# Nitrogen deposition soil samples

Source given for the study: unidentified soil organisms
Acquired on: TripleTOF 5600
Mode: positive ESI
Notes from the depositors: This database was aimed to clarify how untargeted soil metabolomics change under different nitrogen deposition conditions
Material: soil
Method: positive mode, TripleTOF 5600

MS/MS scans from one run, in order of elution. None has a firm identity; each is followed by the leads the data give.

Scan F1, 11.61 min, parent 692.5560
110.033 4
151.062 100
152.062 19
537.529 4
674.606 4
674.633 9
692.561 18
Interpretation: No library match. Ranked ion formulas (unconfirmed): C38H79NO7P+, score 0.30.

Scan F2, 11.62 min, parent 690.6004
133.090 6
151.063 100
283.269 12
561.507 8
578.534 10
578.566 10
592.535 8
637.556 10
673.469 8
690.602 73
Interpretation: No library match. Ranked ion formulas (unconfirmed): C43H80NO5+, score 0.22.

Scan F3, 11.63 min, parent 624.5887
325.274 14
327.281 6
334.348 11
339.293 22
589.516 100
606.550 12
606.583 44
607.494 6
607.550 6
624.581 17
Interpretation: Ion formula probably C39H78NO4+. This ion alone may not settle the call.

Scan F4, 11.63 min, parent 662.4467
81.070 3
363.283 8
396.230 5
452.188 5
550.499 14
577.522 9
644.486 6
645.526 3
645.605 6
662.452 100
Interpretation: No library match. Formula: undetermined. Fragments with one fitting formula: 81.070 C6H9+.

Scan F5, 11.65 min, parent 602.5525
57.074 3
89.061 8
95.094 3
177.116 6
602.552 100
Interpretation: Composition C37H73NNaO3+; not identified further. This ion alone may not settle the call.

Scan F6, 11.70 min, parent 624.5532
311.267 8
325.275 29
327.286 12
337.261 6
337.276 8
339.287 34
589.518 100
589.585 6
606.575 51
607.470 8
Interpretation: C38H74NO5+; most likely C38H70O5 as [M+NH4]+. No structure assigned. Likely class: Glycerolipids. This scan alone may not settle the call.
Peak assignments: m/z 325.275 C20H37O3+; m/z 337.276 C21H37O3+; m/z 589.518 C38H69O4+

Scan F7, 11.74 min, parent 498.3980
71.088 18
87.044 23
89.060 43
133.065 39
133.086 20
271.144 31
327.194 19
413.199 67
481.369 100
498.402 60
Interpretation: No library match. Formula: undetermined. Mass differences fit NH3 to 481.369. Fragments with one fitting formula: 89.060 C4H9O2+, 87.044 C4H7O2+. Possible markers: 89.060 (polyethylene glycol unit).

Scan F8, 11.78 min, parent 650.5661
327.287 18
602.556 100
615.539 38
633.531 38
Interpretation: Likely the lipid Cer 38:0;O4 (C38H77NO5, [M+Na]+). This ion alone may not settle the call.
Peak assignments: m/z 602.556 C37H73NNaO3+

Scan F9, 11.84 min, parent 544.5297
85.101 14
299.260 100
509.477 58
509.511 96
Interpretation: Ion formula probably C33H70NO4+.

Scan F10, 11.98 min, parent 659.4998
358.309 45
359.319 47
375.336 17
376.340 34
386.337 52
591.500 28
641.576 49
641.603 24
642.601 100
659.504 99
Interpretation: Composition C39H72KO5+; not identified further. Likely class: Glycerolipids. This ion alone may not settle the call.
Peak assignments: m/z 359.319 C21H43O4+; m/z 375.336 C24H48K+; m/z 591.500 C37H67O5+; m/z 659.504 C39H72KO5+ (precursor)

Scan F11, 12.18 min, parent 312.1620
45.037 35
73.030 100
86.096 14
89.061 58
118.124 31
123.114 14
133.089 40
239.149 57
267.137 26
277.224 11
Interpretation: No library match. Formula: undetermined. Fragments with one fitting formula: 118.124 C6H16NO+, 89.061 C4H9O2+, 86.096 C5H12N+, 73.030 C3H5O2+. Possible markers: 89.061 (polyethylene glycol unit).

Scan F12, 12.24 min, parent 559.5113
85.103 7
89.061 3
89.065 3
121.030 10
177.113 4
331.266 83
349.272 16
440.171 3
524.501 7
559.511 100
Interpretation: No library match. Ranked ion formulas (unconfirmed): C37H67O3+, score 0.58. Top candidate: [M+H]+ of C37H66O3. If C37H67O3+: main product ions: 349.272 C22H37O3+, 331.266 C22H35O2+, 121.030 C7H5O2+.

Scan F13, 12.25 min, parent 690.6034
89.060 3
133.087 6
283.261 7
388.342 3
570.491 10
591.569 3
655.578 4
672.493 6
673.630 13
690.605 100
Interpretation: Ion formula probably C43H80NO5+.

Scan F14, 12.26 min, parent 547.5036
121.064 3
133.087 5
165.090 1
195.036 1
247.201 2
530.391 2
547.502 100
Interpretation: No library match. Ranked ion formulas (unconfirmed): C31H67N2O5+, score 0.12.

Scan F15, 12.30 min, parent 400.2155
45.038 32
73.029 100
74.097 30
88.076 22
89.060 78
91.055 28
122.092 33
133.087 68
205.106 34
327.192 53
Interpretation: Ion formula probably C16H34NO10+.
Peak assignments: m/z 73.029 C3H5O2+; m/z 89.060 C4H9O2+; m/z 91.055 C7H7+; m/z 133.087 C6H13O3+; m/z 205.106 C9H17O5+
